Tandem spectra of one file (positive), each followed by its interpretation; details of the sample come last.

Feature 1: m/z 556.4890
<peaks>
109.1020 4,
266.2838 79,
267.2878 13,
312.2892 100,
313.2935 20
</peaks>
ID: Likely formula C33H65NO5 ([M+H]+, ion C33H66NO5+). (p = 0.72). Observed at 703 s.
Peaks:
- m/z 266.2838 C18H36N+
- m/z 312.2892 C19H38NO2+

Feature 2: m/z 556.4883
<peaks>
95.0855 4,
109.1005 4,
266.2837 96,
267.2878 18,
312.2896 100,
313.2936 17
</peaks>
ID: Likely formula C33H65NO5 ([M+H]+, ion C33H66NO5+). (p = 0.72). Observed at 706 s.
Peaks:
- m/z 95.0855 C7H11+
- m/z 109.1005 C8H13+
- m/z 266.2837 C18H36N+
- m/z 312.2896 C19H38NO2+

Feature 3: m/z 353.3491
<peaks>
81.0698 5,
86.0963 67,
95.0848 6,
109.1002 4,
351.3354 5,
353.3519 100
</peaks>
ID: Ion formula probably C22H45N2O+. (p = 0.76). Observed at 704 s.
Peaks:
- m/z 81.0698 C6H9+
- m/z 86.0963 C5H12N+
- m/z 95.0848 C7H11+
- m/z 109.1002 C8H13+
- m/z 353.3519 C22H45N2O+ (precursor)

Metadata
Sample origin: Burkholderia
Acquired on: impact
Genotype: hmgA variant
Extract: ethyl acetate
Medium: LB
Time: 48 h
Strain: Burkholderia cenocepacia J2315 hmgA variant
Project: Burkholderia trimethoprim LB
Accession: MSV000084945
